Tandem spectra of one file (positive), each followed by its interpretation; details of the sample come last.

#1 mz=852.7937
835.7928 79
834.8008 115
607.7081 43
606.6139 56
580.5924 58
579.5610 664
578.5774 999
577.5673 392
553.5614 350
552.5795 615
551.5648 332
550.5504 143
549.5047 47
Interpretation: Tentative composition C53H104NO6+. The selected precursor is its M+2 isotope peak. Eluted at 1694 s.

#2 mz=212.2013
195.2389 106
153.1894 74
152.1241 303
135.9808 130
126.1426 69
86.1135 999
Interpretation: Tentative composition C13H26NO+. This scan alone may not settle the call. Much of the strong signal is not assigned to this ion. Eluted at 1686 s.

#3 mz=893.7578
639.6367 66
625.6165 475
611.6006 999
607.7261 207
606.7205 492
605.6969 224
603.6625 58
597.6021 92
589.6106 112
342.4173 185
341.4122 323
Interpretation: Tentative composition C56H102NaO6+. This scan alone may not settle the call. Eluted at 1682 s.

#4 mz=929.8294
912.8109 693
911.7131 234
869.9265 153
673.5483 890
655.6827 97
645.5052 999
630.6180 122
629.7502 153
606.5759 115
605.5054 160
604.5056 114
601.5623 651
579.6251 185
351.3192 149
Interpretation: Tentative composition C58H109N2O6+. Another ion of the same compound would help confirm this. Eluted at 1684 s.

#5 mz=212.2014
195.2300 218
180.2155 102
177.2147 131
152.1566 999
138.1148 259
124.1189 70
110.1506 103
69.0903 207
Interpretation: Composition C13H26NO+; not identified further. Much of the strong signal is not assigned to this ion. Eluted at 1711 s.

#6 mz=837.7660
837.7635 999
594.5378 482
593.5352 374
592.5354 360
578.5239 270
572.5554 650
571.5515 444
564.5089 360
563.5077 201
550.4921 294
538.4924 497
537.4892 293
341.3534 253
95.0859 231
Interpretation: Tentative composition C51H101N2O6+. Another ion of the same compound would help confirm this. Eluted at 1672 s.

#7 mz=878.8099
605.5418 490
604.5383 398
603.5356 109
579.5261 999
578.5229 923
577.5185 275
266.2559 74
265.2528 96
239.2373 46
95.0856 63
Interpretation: Tentative composition C55H106NO6+. The selected precursor is its M+2 isotope peak. Eluted at 1692 s.

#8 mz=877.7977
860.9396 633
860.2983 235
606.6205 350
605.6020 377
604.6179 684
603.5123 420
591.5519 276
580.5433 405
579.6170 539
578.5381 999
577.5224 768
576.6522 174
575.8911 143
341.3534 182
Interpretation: Tentative composition C54H105N2O6+. Another ion of the same compound would help confirm this. Eluted at 1682 s.

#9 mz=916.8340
899.8017 316
631.7004 91
617.5744 999
603.5573 576 C36H75O6+
589.5246 168
Interpretation: Tentative composition C58H110NO6+. Estimated probability 0.86. Eluted at 1705 s.

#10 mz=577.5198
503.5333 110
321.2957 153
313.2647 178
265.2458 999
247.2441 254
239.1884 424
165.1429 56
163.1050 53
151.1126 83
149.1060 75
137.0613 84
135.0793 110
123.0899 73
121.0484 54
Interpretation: Tentative composition C37H69O4+. This scan alone may not settle the call. Much of the strong signal is not assigned to this ion. Eluted at 1695 s.

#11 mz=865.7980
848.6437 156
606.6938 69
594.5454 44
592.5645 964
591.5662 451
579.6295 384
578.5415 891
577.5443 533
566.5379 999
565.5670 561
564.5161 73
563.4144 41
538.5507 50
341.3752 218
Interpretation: Tentative composition C53H105N2O6+. This scan alone may not settle the call. Eluted at 1699 s.

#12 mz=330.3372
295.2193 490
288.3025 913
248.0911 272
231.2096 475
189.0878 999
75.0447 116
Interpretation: Tentative composition C20H44NO2+. Much of the strong signal is not assigned to this ion. Eluted at 1683 s.

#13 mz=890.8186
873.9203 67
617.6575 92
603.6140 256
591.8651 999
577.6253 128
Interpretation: Tentative composition C56H108NO6+. This scan alone may not settle the call. Much of the strong signal is not assigned to this ion. Eluted at 1703 s.

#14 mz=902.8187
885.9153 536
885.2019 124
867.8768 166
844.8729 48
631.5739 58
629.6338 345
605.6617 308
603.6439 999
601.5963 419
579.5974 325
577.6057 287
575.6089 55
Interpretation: Composition C57H108NO6+; not identified further. Eluted at 1707 s.

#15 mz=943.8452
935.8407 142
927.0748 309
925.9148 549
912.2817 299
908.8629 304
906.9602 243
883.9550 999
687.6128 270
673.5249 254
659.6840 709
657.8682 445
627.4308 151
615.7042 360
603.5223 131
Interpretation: Tentative composition C59H111N2O6+. Another ion of the same compound would help confirm this. Eluted at 1691 s.

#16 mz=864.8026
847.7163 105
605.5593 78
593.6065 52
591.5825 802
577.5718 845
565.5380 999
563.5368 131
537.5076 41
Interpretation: Composition C54H106NO6+; not identified further. This scan alone may not settle the call. Eluted at 1702 s.

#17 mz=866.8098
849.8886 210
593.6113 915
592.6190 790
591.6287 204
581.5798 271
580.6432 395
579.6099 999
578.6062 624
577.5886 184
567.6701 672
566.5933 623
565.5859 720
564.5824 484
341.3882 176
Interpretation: Tentative composition C54H106NO6+. The selected precursor is its M+2 isotope peak. Eluted at 1711 s.

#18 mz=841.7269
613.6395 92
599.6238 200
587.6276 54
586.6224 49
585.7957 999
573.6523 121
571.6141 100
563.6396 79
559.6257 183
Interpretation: Composition C52H98NaO6+; not identified further. This scan alone may not settle the call. Much of the strong signal is not assigned to this ion. Eluted at 1682 s.

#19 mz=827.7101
600.5308 55
599.5465 602
577.5731 85
573.5363 266
572.5240 94
571.5323 999 C35H71O5+
568.6039 43
551.6395 55
549.5303 139
545.5159 425 C33H69O5+
543.5081 68
523.5009 84
Interpretation: Ion C51H96NaO6+, likely [M+Na]+ of C51H96O6; structure open. Likely class: Glycerolipids. This scan alone may not settle the call. Estimated probability 0.92. Eluted at 1671 s.

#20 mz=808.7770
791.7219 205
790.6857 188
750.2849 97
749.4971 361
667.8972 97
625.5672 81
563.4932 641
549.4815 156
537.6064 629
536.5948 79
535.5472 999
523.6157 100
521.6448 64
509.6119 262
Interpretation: Tentative composition C51H102NO5+. Eluted at 1713 s.

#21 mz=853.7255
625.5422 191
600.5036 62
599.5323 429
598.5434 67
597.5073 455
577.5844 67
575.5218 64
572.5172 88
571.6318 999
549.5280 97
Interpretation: Composition C53H98NaO6+; not identified further. This scan alone may not settle the call. Eluted at 1669 s.

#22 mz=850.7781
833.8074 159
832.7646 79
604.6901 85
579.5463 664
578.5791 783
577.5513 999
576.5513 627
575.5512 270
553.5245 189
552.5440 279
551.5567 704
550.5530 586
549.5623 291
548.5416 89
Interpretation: Composition C53H102NO6+; not identified further. The selected precursor is its M+2 isotope peak. Eluted at 1676 s.

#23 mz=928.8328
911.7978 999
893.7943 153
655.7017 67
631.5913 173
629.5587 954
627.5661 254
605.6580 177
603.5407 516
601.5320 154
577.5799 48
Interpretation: Composition C59H110NO6+; not identified further. Eluted at 1700 s.

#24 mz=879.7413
625.5796 380 C39H77O5+
623.5891 383
603.6062 46 C39H80NaO2+
601.5850 40
599.5756 310
597.5591 999 C39H74NaO2+
577.5511 52
575.5558 119 C42H71+
Interpretation: Ion C55H100NaO6+, likely [M+Na]+ of C55H100O6; structure open. Likely class: Glycerolipids. This scan alone may not settle the call. Estimated probability 0.91. Eluted at 1672 s.

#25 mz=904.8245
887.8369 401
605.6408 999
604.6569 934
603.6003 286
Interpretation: Composition C57H108NO6+; not identified further. The selected precursor is its M+2 isotope peak. Eluted at 1693 s.

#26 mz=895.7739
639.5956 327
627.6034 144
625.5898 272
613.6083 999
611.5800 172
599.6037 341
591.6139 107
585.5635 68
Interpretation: Composition C56H104NaO6+; not identified further. This scan alone may not settle the call. Eluted at 1707 s.

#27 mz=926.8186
909.7922 999 C59H105O6+ (NH3 lost)
891.7915 85
868.8168 186
653.5883 232 C44H77O3+
627.5778 269
625.5284 142
605.5831 218
603.5253 585
579.5959 59
577.5889 76
551.5570 101 C40H71+
Interpretation: Ion C59H108NO6+, likely [M+NH4]+ of C59H104O6; structure open. Likely class: Glycerolipids. Estimated probability 0.98. Eluted at 1686 s.

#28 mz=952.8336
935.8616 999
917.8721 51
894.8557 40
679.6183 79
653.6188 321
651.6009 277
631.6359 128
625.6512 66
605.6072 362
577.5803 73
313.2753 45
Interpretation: Composition C61H110NO6+; not identified further. This scan alone may not settle the call. Eluted at 1688 s.

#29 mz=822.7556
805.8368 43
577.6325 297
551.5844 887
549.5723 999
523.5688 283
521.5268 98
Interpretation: Tentative composition C51H100NO6+. This scan alone may not settle the call. Eluted at 1674 s.

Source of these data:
Sample origin: Homo sapiens
Mass spectrometer: LTQ Orbitrap Velos
Sample: time: 48 h; material: cells; strain: HEK293T
Dataset: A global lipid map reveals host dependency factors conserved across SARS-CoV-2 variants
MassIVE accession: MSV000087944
